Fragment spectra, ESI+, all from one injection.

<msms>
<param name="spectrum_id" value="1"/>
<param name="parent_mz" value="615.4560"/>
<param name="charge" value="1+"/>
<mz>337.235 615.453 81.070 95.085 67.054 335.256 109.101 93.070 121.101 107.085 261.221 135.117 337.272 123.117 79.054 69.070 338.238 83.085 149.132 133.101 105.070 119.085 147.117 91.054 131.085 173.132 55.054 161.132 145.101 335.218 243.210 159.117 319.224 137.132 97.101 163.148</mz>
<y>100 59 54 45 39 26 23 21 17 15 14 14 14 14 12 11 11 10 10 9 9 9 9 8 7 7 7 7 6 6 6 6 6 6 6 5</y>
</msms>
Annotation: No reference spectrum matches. No confident formula. Low-mass fragments fit 173.132 C13H17+, 163.148 C12H19+, 161.132 C12H17+, 159.117 C12H15+, 149.132 C11H17+, 147.117 C11H15+, 145.101 C11H13+, 137.132 C10H17+, 135.117 C10H15+, 133.101 C10H13+, 131.085 C10H11+, 123.117 C9H15+, 121.101 C9H13+, 119.085 C9H11+, 109.101 C8H13+, 107.085 C8H11+, 105.070 C8H9+, 97.101 C7H13+, 95.085 C7H11+, 93.070 C7H9+, 91.054 C7H7+, 83.085 C6H11+, 81.070 C6H9+, 79.054 C6H7+, 69.070 C5H9+, 67.054 C5H7+, 55.054 C4H7+. Retention time: 9.0 min.

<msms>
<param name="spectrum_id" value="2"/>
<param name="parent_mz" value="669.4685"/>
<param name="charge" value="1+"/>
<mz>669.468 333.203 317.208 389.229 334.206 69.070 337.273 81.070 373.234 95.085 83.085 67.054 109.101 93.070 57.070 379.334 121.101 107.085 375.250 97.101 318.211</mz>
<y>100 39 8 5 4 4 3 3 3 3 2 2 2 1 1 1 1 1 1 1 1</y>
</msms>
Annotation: Best ion formula, uncertain: C39H66NaO7+. Retention time: 9.0 min.
Peak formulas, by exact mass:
- 67.054 C5H7+
- 69.070 C5H9+
- 81.070 C6H9+
- 83.085 C6H11+
- 95.085 C7H11+
- 109.101 C8H13+
- 317.208 C18H30NaO3+
- 333.203 C18H30NaO4+
- 337.273 C21H37O3+
- 373.234 C21H34NaO4+
- 389.229 C21H34NaO5+
- 669.468 precursor

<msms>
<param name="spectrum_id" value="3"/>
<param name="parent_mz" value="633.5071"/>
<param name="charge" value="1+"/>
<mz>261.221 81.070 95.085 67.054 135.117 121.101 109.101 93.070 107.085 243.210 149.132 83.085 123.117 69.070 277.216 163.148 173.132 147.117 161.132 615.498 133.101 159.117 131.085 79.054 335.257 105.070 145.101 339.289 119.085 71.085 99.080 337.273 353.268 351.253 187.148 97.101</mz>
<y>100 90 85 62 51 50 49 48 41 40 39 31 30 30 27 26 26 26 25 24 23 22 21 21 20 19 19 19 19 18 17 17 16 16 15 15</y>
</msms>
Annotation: Best ion formula, uncertain: C39H69O6+. Retention time: 9.1 min.
Peak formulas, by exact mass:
- 67.054 C5H7+
- 69.070 C5H9+
- 71.085 C5H11+
- 79.054 C6H7+
- 81.070 C6H9+
- 83.085 C6H11+
- 93.070 C7H9+
- 95.085 C7H11+
- 97.101 C7H13+
- 99.080 C6H11O+
- 105.070 C8H9+
- 107.085 C8H11+
- 109.101 C8H13+
- 119.085 C9H11+
- 121.101 C9H13+
- 123.117 C9H15+
- 131.085 C10H11+
- 133.101 C10H13+
- 135.117 C10H15+
- 145.101 C11H13+
- 147.117 C11H15+
- 149.132 C11H17+
- 159.117 C12H15+
- 161.132 C12H17+
- 163.148 C12H19+
- 173.132 C13H17+
- 187.148 C14H19+
- 243.210 C18H27+
- 261.221 C18H29O+
- 277.216 C18H29O2+
- 335.257 C21H35O3+
- 337.273 C21H37O3+
- 339.289 C21H39O3+
- 351.253 C21H35O4+
- 353.268 C21H37O4+
- 615.498 C39H67O5+ (loss of H2O)

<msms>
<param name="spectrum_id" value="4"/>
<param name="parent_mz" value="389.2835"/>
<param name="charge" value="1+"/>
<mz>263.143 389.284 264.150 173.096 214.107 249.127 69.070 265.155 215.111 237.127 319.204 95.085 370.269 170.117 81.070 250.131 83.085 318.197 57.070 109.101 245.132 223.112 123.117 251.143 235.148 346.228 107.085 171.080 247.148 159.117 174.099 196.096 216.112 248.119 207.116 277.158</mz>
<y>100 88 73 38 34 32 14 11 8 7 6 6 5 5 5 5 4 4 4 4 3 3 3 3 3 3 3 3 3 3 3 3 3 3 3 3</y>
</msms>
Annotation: Best ion formula, uncertain: C28H37O+. Another ion of the same compound would help confirm this. Confidence 0.54. Retention time: 9.1 min.
Peak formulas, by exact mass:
- 69.070 C5H9+
- 81.070 C6H9+
- 83.085 C6H11+
- 95.085 C7H11+
- 173.096 C12H13O+
- 237.127 C17H17O+
- 249.127 C18H17O+
- 263.143 C19H19O+
- 264.150 C19H20O+•
- 319.204 C23H27O+ (loss of C5H10)
- 389.284 precursor

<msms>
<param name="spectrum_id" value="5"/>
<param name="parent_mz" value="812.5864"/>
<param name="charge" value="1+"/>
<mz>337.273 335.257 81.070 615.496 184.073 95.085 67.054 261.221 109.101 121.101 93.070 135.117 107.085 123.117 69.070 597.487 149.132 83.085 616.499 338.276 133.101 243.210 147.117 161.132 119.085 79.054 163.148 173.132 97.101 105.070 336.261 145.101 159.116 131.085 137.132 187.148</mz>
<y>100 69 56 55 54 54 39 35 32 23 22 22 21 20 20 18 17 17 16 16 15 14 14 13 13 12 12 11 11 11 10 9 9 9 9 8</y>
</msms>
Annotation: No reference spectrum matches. No confident formula. Low-mass fragments fit 173.132 C13H17+, 163.148 C12H19+, 161.132 C12H17+, 159.116 C12H15+, 149.132 C11H17+, 147.117 C11H15+, 145.101 C11H13+, 137.132 C10H17+, 135.117 C10H15+, 133.101 C10H13+, 131.085 C10H11+, 123.117 C9H15+, 121.101 C9H13+, 119.085 C9H11+, 109.101 C8H13+, 107.085 C8H11+, 105.070 C8H9+, 97.101 C7H13+, 95.085 C7H11+, 93.070 C7H9+, 83.085 C6H11+, 81.070 C6H9+, 79.054 C6H7+, 69.070 C5H9+, 67.054 C5H7+. Retention time: 9.1 min.

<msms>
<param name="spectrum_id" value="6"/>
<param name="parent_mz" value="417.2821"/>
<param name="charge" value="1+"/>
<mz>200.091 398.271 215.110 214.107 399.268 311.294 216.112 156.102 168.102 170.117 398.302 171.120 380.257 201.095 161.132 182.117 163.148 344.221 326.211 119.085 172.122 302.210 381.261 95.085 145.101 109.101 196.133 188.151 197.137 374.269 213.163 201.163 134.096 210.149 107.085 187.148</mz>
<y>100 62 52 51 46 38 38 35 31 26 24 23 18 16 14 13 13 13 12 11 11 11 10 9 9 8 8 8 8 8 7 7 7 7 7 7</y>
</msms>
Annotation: C25H38NO4+; most likely C25H37NO4 as [M+H]+. No structure assigned. What was isolated is the M+1 isotope of that ion. Confidence 0.91. Retention time: 9.1 min.

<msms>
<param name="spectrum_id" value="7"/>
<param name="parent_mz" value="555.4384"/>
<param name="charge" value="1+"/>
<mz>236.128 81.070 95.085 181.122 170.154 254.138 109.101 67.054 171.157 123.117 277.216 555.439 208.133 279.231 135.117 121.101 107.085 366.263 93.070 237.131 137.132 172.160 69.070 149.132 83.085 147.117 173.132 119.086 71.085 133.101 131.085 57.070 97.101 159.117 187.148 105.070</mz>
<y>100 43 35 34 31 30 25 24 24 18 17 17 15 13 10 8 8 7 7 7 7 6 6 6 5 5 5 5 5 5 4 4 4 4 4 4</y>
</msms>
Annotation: Best ion formula, uncertain: C34H60NaO4+. Another ion of the same compound would help confirm this. Confidence 0.51. Retention time: 9.1 min.
Peak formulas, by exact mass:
- 57.070 C4H9+
- 67.054 C5H7+
- 69.070 C5H9+
- 71.085 C5H11+
- 81.070 C6H9+
- 83.085 C6H11+
- 93.070 C7H9+
- 95.085 C7H11+
- 107.085 C8H11+
- 109.101 C8H13+
- 119.086 C9H11+
- 121.101 C9H13+
- 123.117 C9H15+
- 131.085 C10H11+
- 133.101 C10H13+
- 135.117 C10H15+
- 137.132 C10H17+
- 147.117 C11H15+
- 149.132 C11H17+
- 173.132 C13H17+
- 181.122 C11H17O2+
- 277.216 C18H29O2+
- 279.231 C18H31O2+
- 555.439 precursor

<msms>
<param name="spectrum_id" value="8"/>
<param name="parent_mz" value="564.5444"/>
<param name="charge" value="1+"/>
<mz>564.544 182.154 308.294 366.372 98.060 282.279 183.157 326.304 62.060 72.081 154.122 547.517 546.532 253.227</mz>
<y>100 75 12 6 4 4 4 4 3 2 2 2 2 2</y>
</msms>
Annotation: Best ion formula, uncertain: C35H70N3O2+. Another ion of the same compound would help confirm this. Confidence 0.56. Retention time: 9.1 min.
Peak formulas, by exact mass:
- 62.060 C2H8NO+
- 98.060 C5H8NO+
- 182.154 C11H20NO+
- 282.279 C18H36NO+
- 308.294 C20H38NO+
- 326.304 C20H40NO2+
- 366.372 C24H48NO+
- 564.544 precursor

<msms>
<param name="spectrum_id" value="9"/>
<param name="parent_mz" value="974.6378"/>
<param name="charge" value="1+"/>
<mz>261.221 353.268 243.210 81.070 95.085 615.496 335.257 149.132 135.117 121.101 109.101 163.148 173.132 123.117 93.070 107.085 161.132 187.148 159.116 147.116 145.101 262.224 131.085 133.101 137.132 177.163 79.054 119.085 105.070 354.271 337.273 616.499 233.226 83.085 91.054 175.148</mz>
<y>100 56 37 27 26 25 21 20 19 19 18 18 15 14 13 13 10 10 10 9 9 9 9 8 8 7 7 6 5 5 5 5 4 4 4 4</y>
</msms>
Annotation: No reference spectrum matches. No confident formula. Low-mass fragments fit 173.132 C13H17+, 163.148 C12H19+, 161.132 C12H17+, 159.116 C12H15+, 149.132 C11H17+, 147.116 C11H15+, 145.101 C11H13+, 137.132 C10H17+, 135.117 C10H15+, 133.101 C10H13+, 131.085 C10H11+, 123.117 C9H15+, 121.101 C9H13+, 119.085 C9H11+, 109.101 C8H13+, 107.085 C8H11+, 105.070 C8H9+, 95.085 C7H11+, 93.070 C7H9+, 81.070 C6H9+, 79.054 C6H7+. Retention time: 9.1 min.

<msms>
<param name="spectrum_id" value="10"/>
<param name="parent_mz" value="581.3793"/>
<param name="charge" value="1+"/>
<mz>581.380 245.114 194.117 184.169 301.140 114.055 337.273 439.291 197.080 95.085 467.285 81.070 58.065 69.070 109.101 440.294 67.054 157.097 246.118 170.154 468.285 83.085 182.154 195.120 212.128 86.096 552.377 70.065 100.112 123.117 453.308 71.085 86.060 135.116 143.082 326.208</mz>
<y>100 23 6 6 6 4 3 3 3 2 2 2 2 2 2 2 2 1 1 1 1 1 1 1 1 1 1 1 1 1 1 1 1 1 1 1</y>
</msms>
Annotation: C34H54NaO6+; most likely C34H54O6 as [M+Na]+. No structure assigned. This scan alone may not settle the call. Confidence 0.86. Retention time: 9.1 min.
Peak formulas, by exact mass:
- 67.054 C5H7+
- 69.070 C5H9+
- 81.070 C6H9+
- 83.085 C6H11+
- 95.085 C7H11+
- 109.101 C8H13+
- 197.080 C10H13O4+
- 245.114 C13H18NaO3+
- 301.140 C16H22NaO4+
- 337.273 C21H37O3+
- 581.380 precursor

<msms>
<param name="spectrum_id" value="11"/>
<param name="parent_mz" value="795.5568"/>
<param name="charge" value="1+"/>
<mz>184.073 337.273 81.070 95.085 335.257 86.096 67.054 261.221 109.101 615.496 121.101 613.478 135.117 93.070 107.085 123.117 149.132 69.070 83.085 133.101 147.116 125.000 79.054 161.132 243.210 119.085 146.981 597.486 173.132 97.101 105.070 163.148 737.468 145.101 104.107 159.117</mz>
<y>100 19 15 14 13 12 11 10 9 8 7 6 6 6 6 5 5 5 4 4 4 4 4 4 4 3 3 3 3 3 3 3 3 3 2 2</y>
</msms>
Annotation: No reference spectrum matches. No confident formula. Low-mass fragments fit 135.117 C10H15+, 123.117 C9H15+, 121.101 C9H13+, 109.101 C8H13+, 107.085 C8H11+, 95.085 C7H11+, 93.070 C7H9+, 86.096 C5H12N+, 81.070 C6H9+, 67.054 C5H7+. Retention time: 9.1 min.

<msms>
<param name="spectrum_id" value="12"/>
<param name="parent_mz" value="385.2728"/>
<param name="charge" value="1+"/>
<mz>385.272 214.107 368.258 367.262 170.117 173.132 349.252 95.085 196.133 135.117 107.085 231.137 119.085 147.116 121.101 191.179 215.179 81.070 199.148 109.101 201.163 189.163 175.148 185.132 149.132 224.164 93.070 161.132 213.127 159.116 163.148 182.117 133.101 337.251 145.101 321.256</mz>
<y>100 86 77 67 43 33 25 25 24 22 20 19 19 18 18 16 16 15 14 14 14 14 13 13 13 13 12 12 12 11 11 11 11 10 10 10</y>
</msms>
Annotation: Ion formula C25H37O3+; adduct and structure open. Confidence 0.93. Retention time: 9.1 min.
Peak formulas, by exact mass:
- 81.070 C6H9+
- 93.070 C7H9+
- 95.085 C7H11+
- 107.085 C8H11+
- 109.101 C8H13+
- 119.085 C9H11+
- 121.101 C9H13+
- 133.101 C10H13+
- 135.117 C10H15+
- 145.101 C11H13+
- 147.116 C11H15+
- 149.132 C11H17+
- 159.116 C12H15+
- 161.132 C12H17+
- 163.148 C12H19+
- 173.132 C13H17+
- 175.148 C13H19+
- 185.132 C14H17+
- 189.163 C14H21+
- 191.179 C14H23+
- 199.148 C15H19+
- 201.163 C15H21+
- 213.127 C15H17O+
- 215.179 C16H23+
- 231.137 C15H19O2+
- 321.256 C24H33+ (loss of CH2O2 + H2O)
- 337.251 C24H33O+ (loss of CH4O2)
- 349.252 C25H33O+ (loss of 2 H2O)
- 367.262 C25H35O2+ (loss of H2O)
- 385.272 precursor

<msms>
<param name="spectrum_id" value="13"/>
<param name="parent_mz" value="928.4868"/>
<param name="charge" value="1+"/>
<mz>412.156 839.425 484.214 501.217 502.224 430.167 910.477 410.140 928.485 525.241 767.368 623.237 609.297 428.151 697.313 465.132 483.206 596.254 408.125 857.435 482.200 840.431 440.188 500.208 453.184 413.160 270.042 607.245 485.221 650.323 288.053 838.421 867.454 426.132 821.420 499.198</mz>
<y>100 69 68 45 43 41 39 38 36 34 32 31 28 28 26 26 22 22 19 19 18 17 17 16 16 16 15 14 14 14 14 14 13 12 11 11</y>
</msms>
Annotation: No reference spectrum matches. No confident formula. Losses from the precursor: H2O to 910.477. Retention time: 9.2 min.

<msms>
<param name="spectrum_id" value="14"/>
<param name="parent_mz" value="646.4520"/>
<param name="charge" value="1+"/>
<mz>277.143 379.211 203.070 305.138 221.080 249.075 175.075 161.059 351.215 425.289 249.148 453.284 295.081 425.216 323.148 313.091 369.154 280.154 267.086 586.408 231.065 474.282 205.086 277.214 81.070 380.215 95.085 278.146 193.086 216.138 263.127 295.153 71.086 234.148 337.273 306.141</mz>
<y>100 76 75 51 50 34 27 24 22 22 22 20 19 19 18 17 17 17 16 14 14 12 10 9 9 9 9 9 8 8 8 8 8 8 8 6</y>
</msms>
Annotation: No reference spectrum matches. No confident formula. Low-mass fragments fit 95.085 C7H11+, 81.070 C6H9+, 71.086 C5H11+. Retention time: 9.2 min.

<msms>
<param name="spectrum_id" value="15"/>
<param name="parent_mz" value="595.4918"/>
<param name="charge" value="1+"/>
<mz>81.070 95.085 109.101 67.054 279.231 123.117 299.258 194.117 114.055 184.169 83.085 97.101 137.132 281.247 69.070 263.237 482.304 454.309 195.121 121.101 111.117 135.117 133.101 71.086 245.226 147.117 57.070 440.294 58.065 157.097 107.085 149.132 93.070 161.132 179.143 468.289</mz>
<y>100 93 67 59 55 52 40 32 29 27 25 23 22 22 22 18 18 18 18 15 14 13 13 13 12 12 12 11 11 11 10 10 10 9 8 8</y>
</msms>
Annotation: C36H67O6+; most likely C36H66O6 as [M+H]+. No structure assigned. Confidence 0.79. Retention time: 9.2 min.
Peak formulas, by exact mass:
- 57.070 C4H9+
- 67.054 C5H7+
- 69.070 C5H9+
- 71.086 C5H11+
- 81.070 C6H9+
- 83.085 C6H11+
- 93.070 C7H9+
- 95.085 C7H11+
- 97.101 C7H13+
- 107.085 C8H11+
- 109.101 C8H13+
- 111.117 C8H15+
- 121.101 C9H13+
- 123.117 C9H15+
- 133.101 C10H13+
- 135.117 C10H15+
- 137.132 C10H17+
- 147.117 C11H15+
- 149.132 C11H17+
- 161.132 C12H17+
- 179.143 C12H19O+
- 245.226 C18H29+
- 263.237 C18H31O+
- 279.231 C18H31O2+
- 281.247 C18H33O2+
- 299.258 C18H35O3+

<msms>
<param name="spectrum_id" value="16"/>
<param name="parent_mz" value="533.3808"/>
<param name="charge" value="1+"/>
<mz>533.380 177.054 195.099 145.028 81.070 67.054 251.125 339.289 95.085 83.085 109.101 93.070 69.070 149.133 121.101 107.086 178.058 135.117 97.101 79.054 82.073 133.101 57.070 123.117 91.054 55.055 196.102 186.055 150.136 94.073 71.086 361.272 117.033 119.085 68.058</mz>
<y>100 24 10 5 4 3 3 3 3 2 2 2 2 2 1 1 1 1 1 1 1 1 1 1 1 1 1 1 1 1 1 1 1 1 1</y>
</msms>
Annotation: Best ion formula, uncertain: C32H53O6+. This scan alone may not settle the call. Confidence 0.69. Retention time: 9.2 min.
Peak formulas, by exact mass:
- 67.054 C5H7+
- 69.070 C5H9+
- 81.070 C6H9+
- 83.085 C6H11+
- 93.070 C7H9+
- 95.085 C7H11+
- 107.086 C8H11+
- 109.101 C8H13+
- 121.101 C9H13+
- 135.117 C10H15+
- 145.028 C9H5O2+
- 149.133 C11H17+
- 177.054 C10H9O3+
- 339.289 C21H39O3+
- 533.380 precursor

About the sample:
Source: Alternaria
Mass spectrometer: Q Exactive
Time: 3 weeks
Extract: ethyl acetate
Method: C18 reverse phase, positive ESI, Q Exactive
Material: fungal culture extract
Title: Chemical and Genetic Fungal Diversity
Tags: LCMS, ALTERNARIA
